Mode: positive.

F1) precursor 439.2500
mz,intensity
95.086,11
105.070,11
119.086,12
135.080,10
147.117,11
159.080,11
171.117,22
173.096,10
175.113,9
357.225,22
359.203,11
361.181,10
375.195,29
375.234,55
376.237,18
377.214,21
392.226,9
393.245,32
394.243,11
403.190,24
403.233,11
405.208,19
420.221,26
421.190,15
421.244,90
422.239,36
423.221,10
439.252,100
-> Precursor loses CH2O2 to 393.245, CH2O2 + H2O to 375.234. Fragments with one fitting formula: 171.117 C13H15+, 147.117 C11H15+, 119.086 C9H11+, 105.070 C8H9+, 95.086 C7H11+. Eluted at 226 s.

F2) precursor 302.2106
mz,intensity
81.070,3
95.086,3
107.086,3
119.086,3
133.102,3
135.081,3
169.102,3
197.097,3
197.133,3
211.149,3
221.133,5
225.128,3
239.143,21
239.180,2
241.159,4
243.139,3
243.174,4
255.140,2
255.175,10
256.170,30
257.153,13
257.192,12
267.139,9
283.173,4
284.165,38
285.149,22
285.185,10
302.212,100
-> Precursor loses NH3 to 285.185, C2H7N to 257.153, C2H6O to 256.170. Fragments with one fitting formula: 169.102 C13H13+, 135.081 C9H11O+, 133.102 C10H13+, 119.086 C9H11+, 107.086 C8H11+, 95.086 C7H11+, 81.070 C6H9+. Eluted at 220 s.

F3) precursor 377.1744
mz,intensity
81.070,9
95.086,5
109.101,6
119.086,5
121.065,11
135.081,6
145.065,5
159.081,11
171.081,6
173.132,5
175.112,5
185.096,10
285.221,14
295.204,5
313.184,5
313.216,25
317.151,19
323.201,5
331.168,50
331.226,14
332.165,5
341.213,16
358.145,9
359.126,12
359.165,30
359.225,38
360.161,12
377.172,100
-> Precursor loses H2O to 359.165, CH2O2 to 331.168. Fragments with one fitting formula: 173.132 C13H17+, 119.086 C9H11+, 109.101 C8H13+, 95.086 C7H11+, 81.070 C6H9+. Eluted at 224 s.

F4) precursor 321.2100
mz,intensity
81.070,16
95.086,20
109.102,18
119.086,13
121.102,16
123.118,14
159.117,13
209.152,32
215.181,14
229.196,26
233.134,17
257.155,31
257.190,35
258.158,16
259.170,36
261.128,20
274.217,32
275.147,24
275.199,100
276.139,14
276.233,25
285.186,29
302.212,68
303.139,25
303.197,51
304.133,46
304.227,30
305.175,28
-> Fragments with one fitting formula: 159.117 C12H15+, 123.118 C9H15+, 121.102 C9H13+, 119.086 C9H11+, 109.102 C8H13+, 95.086 C7H11+, 81.070 C6H9+. Eluted at 221 s.

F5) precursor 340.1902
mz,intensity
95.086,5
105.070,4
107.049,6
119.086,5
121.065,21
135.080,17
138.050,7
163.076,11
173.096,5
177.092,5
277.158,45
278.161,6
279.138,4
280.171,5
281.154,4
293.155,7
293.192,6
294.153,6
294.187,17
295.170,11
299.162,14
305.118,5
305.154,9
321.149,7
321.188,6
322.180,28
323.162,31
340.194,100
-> Precursor loses H2O to 322.180, H2O + NH3 to 305.154, CH3NO to 295.170, C2H4O2 to 280.171. Fragments with one fitting formula: 119.086 C9H11+, 105.070 C8H9+, 95.086 C7H11+. Eluted at 225 s.

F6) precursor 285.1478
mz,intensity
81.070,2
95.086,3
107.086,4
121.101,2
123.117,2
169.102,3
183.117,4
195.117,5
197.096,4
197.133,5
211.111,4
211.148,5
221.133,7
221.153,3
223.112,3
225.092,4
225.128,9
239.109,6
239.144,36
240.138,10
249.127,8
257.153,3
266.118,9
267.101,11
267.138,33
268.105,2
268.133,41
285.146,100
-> Ion formula C16H22NaO3+; adduct and structure open. Another ion of the same compound would help confirm this. Eluted at 204 s.

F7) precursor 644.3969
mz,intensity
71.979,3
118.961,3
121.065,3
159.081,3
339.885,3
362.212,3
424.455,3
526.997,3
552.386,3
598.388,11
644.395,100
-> Tentative formulas, best first: C40H54NO6+, score 0.18. Eluted at 223 s.

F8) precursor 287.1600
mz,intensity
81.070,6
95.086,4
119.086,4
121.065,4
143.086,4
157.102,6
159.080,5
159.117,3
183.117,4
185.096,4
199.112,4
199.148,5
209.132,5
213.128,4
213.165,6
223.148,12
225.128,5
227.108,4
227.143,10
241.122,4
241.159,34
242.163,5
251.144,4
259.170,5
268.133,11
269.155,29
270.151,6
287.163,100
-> Tentative composition C16H24NaO3+. Another ion of the same compound would help confirm this. Eluted at 219 s.

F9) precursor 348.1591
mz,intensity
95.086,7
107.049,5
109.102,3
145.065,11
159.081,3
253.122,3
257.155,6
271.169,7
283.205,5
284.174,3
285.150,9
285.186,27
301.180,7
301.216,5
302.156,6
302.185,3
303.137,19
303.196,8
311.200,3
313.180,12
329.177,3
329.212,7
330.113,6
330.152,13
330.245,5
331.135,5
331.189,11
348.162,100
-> Precursor loses CH3NO to 303.137. Fragments with one fitting formula: 109.102 C8H13+, 95.086 C7H11+. Eluted at 219 s.

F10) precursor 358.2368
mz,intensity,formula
95.086,6,C7H11+
107.086,6,C8H11+
109.101,5,C8H13+
119.086,3,C9H11+
121.065,3,C8H9O+
121.101,4,C9H13+
147.081,5,C10H11O+
267.141,4,
267.174,16,C19H23O+ (loss of C3H9NO2)
277.159,5,C20H21O+ (loss of C2H11NO2)
281.153,7,C19H21O2+ (loss of C3H11NO)
295.133,5,
295.169,20,C20H23O2+ (loss of C2H9NO)
311.164,5,
311.201,11,C21H27O2+ (loss of CH5NO)
312.198,8,
312.232,8,C21H30NO+ (loss of CH2O2)
313.179,13,C20H25O3+ (loss of C2H7N)
313.216,5,C21H29O2+ (loss of CH3NO)
317.173,6,
323.164,11,
323.198,4,
339.193,12,
340.200,9,
340.232,12,
341.174,13,
341.213,12,C22H29O3+ (loss of NH3)
358.237,100,C22H32NO3+ (precursor)
-> Tentative composition C22H32NO3+. Confidence 0.81. Eluted at 222 s.
Chance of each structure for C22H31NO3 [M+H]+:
  CC1(O)CCC2C3CCC45OC4(C)C(=O)C(C#N)CC5(C)C3CCC21C, p=0.10
  not listed, p=0.90

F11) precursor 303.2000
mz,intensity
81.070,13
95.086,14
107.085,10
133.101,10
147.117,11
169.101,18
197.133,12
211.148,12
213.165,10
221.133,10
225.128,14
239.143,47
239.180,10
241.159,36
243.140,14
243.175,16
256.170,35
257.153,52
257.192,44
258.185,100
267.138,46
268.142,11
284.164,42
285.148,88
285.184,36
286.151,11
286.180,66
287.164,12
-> Fragments with one fitting formula: 95.086 C7H11+, 81.070 C6H9+. Eluted at 217 s.

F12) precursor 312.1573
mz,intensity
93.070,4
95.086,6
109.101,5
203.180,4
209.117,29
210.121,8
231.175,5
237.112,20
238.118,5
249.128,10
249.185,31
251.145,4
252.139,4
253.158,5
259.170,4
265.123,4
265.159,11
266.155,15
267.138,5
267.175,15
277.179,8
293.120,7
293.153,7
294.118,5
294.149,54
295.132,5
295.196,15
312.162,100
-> Fragments with one fitting formula: 109.101 C8H13+, 95.086 C7H11+, 93.070 C7H9+. Eluted at 217 s.

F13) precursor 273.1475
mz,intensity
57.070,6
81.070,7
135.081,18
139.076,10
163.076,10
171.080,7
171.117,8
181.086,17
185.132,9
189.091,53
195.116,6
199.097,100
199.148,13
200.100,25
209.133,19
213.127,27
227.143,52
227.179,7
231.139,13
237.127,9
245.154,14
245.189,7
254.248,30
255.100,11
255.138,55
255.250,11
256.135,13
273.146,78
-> Precursor loses H2O to 255.138, C2H4O2 to 213.127, C2H2O3 to 199.148. Fragments with one fitting formula: 171.117 C13H15+, 81.070 C6H9+, 57.070 C4H9+. Eluted at 217 s.

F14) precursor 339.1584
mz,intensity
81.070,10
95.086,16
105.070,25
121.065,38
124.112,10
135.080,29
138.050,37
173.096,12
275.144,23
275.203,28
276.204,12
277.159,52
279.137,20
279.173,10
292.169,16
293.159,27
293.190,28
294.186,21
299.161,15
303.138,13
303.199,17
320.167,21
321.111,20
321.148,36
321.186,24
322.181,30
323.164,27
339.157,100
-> Ion formula C21H23O4+; adduct and structure open. Eluted at 226 s.

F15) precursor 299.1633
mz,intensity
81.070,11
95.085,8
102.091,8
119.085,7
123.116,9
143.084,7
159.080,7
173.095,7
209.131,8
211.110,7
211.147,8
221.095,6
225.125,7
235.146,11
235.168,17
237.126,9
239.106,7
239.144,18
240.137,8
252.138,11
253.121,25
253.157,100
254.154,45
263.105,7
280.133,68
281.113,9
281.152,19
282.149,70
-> Precursor loses H2O to 281.152, CH2O2 to 253.157, C2H6O to 253.121, CH2O2 + H2O to 235.146. Fragments with one fitting formula: 123.116 C9H15+, 119.085 C9H11+, 95.085 C7H11+, 81.070 C6H9+. Eluted at 210 s.

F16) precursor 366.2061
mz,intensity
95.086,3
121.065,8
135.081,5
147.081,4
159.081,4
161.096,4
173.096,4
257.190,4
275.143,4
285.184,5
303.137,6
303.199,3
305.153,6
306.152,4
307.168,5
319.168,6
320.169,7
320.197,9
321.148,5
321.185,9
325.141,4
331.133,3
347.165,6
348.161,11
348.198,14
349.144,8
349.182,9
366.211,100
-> Precursor loses CH3NO to 321.185, C2H7N to 321.148, C3H9NO2 to 275.143. Fragments with one fitting formula: 95.086 C7H11+. Eluted at 216 s.

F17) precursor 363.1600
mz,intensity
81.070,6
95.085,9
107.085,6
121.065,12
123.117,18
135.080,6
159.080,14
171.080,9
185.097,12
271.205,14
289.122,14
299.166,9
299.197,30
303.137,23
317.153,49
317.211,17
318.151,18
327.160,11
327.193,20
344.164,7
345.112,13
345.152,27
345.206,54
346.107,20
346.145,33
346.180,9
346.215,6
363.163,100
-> Fragments with one fitting formula: 123.117 C9H15+, 121.065 C8H9O+, 107.085 C8H11+, 95.085 C7H11+, 81.070 C6H9+. Eluted at 205 s.

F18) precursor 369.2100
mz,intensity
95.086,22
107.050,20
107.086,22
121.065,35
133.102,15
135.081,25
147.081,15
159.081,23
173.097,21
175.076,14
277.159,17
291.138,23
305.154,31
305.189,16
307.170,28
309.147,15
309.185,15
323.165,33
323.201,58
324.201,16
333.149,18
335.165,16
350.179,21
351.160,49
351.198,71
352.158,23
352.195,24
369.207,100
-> Precursor loses H2O to 351.198. Fragments with one fitting formula: 135.081 C9H11O+, 133.102 C10H13+, 107.086 C8H11+, 107.050 C7H7O+, 95.086 C7H11+. Eluted at 212 s.

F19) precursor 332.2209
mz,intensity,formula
95.085,4,C7H11+
107.086,2,C8H11+
109.101,3,C8H13+
119.086,3,C9H11+
123.080,6,C8H11O+
137.096,7,C9H13O+ (loss of C11H17NO2)
161.133,5,C12H17+ (loss of C8H13NO3)
268.179,3,
269.154,9,C18H21O2+ (loss of C2H9NO)
269.189,5,C19H25O+ (loss of CH5NO2)
272.202,3,C18H26NO+ (loss of C2H4O2)
285.149,3,
285.186,4,C19H25O2+ (loss of CH5NO)
286.151,3,
286.185,3,
286.217,15,C19H28NO+ (loss of CH2O2)
287.116,8,
287.197,5,
291.195,3,C18H27O3+ (loss of C2H3N)
296.202,2,C20H26NO+ (loss of 2 H2O)
297.149,5,
297.184,4,C20H25O2+ (loss of H2O + NH3)
313.181,4,
314.182,3,
314.211,49,C20H28NO2+ (loss of H2O)
315.158,6,
315.196,5,C20H27O3+ (loss of NH3)
332.224,100,C20H30NO3+ (precursor)
-> Tentative composition C20H30NO3+. Confidence 0.89. Eluted at 220 s.

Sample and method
Source given for the study: environmental samples
MS platform: Q Exactive
Preparation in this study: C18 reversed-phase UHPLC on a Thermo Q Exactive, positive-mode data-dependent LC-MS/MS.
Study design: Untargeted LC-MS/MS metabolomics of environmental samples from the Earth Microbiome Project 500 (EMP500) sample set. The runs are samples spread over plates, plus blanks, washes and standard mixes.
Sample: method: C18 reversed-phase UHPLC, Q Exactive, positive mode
Title: EMP 500 Metabolomics
Tags: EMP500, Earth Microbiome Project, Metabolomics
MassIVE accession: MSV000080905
